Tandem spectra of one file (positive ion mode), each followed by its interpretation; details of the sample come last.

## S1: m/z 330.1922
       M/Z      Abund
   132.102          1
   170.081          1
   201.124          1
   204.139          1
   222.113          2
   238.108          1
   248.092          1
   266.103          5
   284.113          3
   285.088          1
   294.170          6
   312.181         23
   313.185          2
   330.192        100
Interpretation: Best ion formula, uncertain: C16H28NO6+. This scan alone may not settle the call. Confidence 0.86. Retention time: 3.0 min.
Peak assignments: 132.102 = C6H14NO2+ loss of C10H14O4 | 170.081 = C8H12NO3+ loss of C8H16O3 | 204.139 = C13H18NO+ loss of C3H10O5 | 294.170 = C16H24NO4+ loss of 2 H2O | 312.181 = C16H26NO5+ loss of H2O | 330.192 = C16H28NO6+ (precursor)

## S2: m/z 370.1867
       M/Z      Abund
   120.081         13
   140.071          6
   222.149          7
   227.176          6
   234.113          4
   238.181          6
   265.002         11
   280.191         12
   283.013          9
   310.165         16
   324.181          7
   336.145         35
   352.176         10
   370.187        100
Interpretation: Best ion formula, uncertain: C18H28NO7+. Confidence 0.82. Retention time: 3.1 min.
Peak assignments: 120.081 = C8H10N+ | 140.071 = C7H10NO2+ | 222.149 = C13H20NO2+ loss of C5H8O5 | 234.113 = C13H16NO3+ loss of C5H12O4 | 238.181 = C14H24NO2+ loss of C4H4O5 | 280.191 = C16H26NO3+ loss of C2H2O4 | 310.165 = C16H24NO5+ loss of C2H4O2 | 324.181 = C17H26NO5+ loss of CH2O2 | 336.145 = C17H22NO6+ loss of CH6O | 352.176 = C18H26NO6+ loss of H2O | 370.187 = C18H28NO7+ (precursor)

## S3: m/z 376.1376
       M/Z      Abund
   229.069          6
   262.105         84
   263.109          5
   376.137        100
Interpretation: C17H23NNaO7+; most likely C17H23NO7 as [M+Na]+. No structure assigned. Likely class: Carboxylic acids and derivatives. Confidence 0.88. Retention time: 3.1 min.
Peak assignments: 229.069 = C8H14NaO6+ loss of C9H9NO | 262.105 = C12H17NNaO4+ loss of C5H6O3 | 376.137 = C17H23NNaO7+ (precursor)

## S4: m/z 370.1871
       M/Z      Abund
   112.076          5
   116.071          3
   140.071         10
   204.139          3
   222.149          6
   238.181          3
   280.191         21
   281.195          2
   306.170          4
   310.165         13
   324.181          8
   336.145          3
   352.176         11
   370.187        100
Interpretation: C18H28NO7+; most likely C18H27NO7 as [M+H]+. No structure assigned. Confidence 0.70. Retention time: 3.2 min.
Peak assignments: 112.076 = C6H10NO+ | 116.071 = C5H10NO2+ | 140.071 = C7H10NO2+ | 204.139 = C13H18NO+ loss of C5H10O6 | 222.149 = C13H20NO2+ loss of C5H8O5 | 238.181 = C14H24NO2+ loss of C4H4O5 | 280.191 = C16H26NO3+ loss of C2H2O4 | 306.170 = C17H24NO4+ loss of CH2O2 + H2O | 310.165 = C16H24NO5+ loss of C2H4O2 | 324.181 = C17H26NO5+ loss of CH2O2 | 336.145 = C17H22NO6+ loss of CH6O | 352.176 = C18H26NO6+ loss of H2O | 370.187 = C18H28NO7+ (precursor)

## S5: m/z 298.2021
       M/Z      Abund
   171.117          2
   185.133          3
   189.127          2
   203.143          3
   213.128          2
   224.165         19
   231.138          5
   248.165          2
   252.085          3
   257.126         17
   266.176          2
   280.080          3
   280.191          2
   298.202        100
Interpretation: Best ion formula, uncertain: C16H28NO4+. Confidence 0.74. Retention time: 3.2 min.
Peak assignments: 171.117 = C13H15+ loss of C3H13NO4 | 185.133 = C14H17+ loss of C2H11NO4 | 189.127 = C13H17O+ loss of C3H11NO3 | 203.143 = C14H19O+ loss of C2H9NO3 | 213.128 = C15H17O+ loss of CH11NO3 | 224.165 = C13H22NO2+ loss of C3H6O2 | 231.138 = C15H19O2+ loss of CH9NO2 | 248.165 = C15H22NO2+ loss of CH6O2 | 266.176 = C15H24NO3+ loss of CH4O | 280.191 = C16H26NO3+ loss of H2O | 298.202 = C16H28NO4+ (precursor)
Candidates for C16H24O4 [M+NH4]+, with the chance of each: C=C1C(=O)OC2C1CCC(C)(OC)C1CCC(C)(O)C21: 18% | other: 82%

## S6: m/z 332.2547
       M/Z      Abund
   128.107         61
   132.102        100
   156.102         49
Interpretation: C16H34N3O4+; most likely C16H30N2O4 as [M+NH4]+. No structure assigned. Likely class: Carboxylic acids and derivatives. Confidence 0.78. Retention time: 3.6 min.
Peak assignments: 128.107 = C7H14NO+ | 132.102 = C6H14NO2+ | 156.102 = C8H14NO2+ loss of C8H20N2O2

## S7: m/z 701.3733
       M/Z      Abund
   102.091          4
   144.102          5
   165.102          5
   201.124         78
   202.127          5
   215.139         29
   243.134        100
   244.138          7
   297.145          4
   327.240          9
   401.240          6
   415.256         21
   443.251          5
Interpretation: Small ions: 165.102 C9H13N2O+. Tentative formulas, best first: C35H48F3N8O4+ 0.10. Retention time: 3.7 min.

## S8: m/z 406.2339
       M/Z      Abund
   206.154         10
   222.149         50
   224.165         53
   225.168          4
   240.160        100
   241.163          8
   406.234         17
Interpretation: Best ion formula, uncertain: C21H32N3O5+. Confidence 0.58. Retention time: 4.4 min.
Peak assignments: 206.154 = C13H20NO+ | 222.149 = C13H20NO2+ loss of C8H12N2O3 | 224.165 = C13H22NO2+ loss of C8H10N2O3 | 240.160 = C13H22NO3+ loss of C8H10N2O2 | 406.234 = C21H32N3O5+ (precursor)

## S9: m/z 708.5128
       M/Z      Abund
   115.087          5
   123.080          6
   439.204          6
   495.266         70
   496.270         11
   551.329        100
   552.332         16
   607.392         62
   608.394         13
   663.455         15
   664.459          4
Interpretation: Mass differences fit C2H7N to 663.455. Small ions: 123.080 C8H11O+. Retention time: 8.5 min.

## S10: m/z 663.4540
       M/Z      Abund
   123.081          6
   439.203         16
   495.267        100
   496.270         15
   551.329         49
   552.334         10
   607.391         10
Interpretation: [M+H]+ of C42H63O4P, probably Tris(2,4-di-tert-butylphenyl)phosphate, CC(C)(C)c1ccc(OP(=O)(Oc2ccc(C(C)(C)C)cc2C(C)(C)C)Oc2ccc(C(C)(C)C)cc2C(C)(C)C)c(C(C)(C)C)c1. Likely class: Organic phosphoric acids and derivatives. Confidence 0.82. Retention time: 8.6 min.
Peak assignments: 123.081 = C8H11O+ | 439.203 = C26H32O4P+ | 495.267 = C30H40O4P+ loss of C12H24 | 551.329 = C34H48O4P+ loss of C8H16 | 607.391 = C38H56O4P+ loss of C4H8
Candidates for C42H63O4P [M+H]+, with the chance of each: Tris(2,4-di-tert-butylphenyl)phosphate, CC(C)(C)c1ccc(OP(=O)(Oc2ccc(C(C)(C)C)cc2C(C)(C)C)Oc2ccc(C(C)(C)C)cc2C(C)(C)C)c(C(C)(C)C)c1: 82% | other: 18%

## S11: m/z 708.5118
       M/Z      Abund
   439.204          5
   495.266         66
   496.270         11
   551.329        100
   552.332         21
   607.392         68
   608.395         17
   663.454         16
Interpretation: Mass differences fit C2H7N to 663.454. Tentative formulas, best first: C44H71NO4P+ 0.12. Retention time: 8.7 min.

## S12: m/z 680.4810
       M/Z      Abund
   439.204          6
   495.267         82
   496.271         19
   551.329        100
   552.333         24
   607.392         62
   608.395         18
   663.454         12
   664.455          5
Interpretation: [M+NH4]+ of C42H63O4P, probably Tris(2,4-di-tert-butylphenyl)phosphate, CC(C)(C)c1ccc(OP(=O)(Oc2ccc(C(C)(C)C)cc2C(C)(C)C)Oc2ccc(C(C)(C)C)cc2C(C)(C)C)c(C(C)(C)C)c1. Likely class: Organic phosphoric acids and derivatives. Confidence 0.80. Retention time: 8.7 min.
Peak assignments: 439.204 = C26H32O4P+ | 495.267 = C30H40O4P+ loss of C12H27N | 551.329 = C34H48O4P+ loss of C8H19N | 607.392 = C38H56O4P+ loss of C4H11N | 663.454 = C42H64O4P+ loss of NH3
Candidates for C42H63O4P [M+NH4]+, with the chance of each: Tris(2,4-di-tert-butylphenyl)phosphate, CC(C)(C)c1ccc(OP(=O)(Oc2ccc(C(C)(C)C)cc2C(C)(C)C)Oc2ccc(C(C)(C)C)cc2C(C)(C)C)c(C(C)(C)C)c1: 80% | other: 20%

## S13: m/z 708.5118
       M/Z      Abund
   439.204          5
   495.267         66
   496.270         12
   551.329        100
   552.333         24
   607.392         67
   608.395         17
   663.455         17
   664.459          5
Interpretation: Mass differences fit C2H7N to 663.455. Tentative formulas, best first: C44H71NO4P+ 0.19. Retention time: 8.8 min.

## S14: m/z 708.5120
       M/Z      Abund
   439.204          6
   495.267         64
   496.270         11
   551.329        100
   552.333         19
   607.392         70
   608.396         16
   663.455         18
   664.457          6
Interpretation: Mass differences fit C2H7N to 663.455. Tentative formulas, best first: C44H71NO4P+ 0.12. Retention time: 8.9 min.

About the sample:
Organism or sample type: Streptomyces sp. BK340
MS platform: Q Exactive
Material: culture supernatant
Medium: R2A
Method: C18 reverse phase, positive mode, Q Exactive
Strain: Streptomyces sp. BK340
Extract: methanol-water (1:1)
Project: Populus trees 153 microbial isolates
